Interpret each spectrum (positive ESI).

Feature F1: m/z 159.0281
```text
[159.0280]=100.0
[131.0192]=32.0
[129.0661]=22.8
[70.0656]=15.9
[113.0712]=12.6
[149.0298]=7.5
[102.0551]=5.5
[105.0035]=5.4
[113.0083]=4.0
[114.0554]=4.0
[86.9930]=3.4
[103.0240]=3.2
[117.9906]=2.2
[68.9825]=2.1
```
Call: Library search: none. Formula: undetermined. RT = 19 s

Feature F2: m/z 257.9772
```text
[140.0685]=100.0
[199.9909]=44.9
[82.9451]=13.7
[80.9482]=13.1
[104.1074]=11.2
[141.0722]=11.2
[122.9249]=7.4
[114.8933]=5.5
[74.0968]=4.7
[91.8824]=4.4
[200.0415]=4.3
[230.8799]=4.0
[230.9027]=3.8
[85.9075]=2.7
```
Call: Reads as inorganic or metal-containing ion. This scan alone may not settle the call. Confidence 0.78. RT = 15 s

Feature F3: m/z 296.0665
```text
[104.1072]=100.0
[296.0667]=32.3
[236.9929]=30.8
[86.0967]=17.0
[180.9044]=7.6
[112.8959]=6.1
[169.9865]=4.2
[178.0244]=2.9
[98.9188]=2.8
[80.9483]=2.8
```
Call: [M+K]+ of C8H20NO6P, probably Glycero-3-phosphocholine, C[N+](C)(C)CCOP(=O)([O-])OCC(O)CO. Confidence 0.90. RT = 16 s.
Fragment ions: m/z 86.0967 C5H12N+ | m/z 104.1072 C5H14NO+ choline | m/z 236.9929 C5H11KO6P+ loss of C3H9N | m/z 296.0667 precursor
Ranked candidates for C8H20NO6P [M+K]+: Glycero-3-phosphocholine, C[N+](C)(C)CCOP(=O)([O-])OCC(O)CO, p=0.90 | other, p=0.10

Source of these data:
Source: Homo sapiens
Mass spectrometer: Q Exactive
Study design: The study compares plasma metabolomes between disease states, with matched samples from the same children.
Sample metadata: method: C18 reverse phase, positive mode, Q Exactive; material: blood plasma; clinical group: other illness (unspecified); extract: methanol-water 4:1
Title: Kawasaki Disease - Blood Plasma - Untargeted LC-MS
Repository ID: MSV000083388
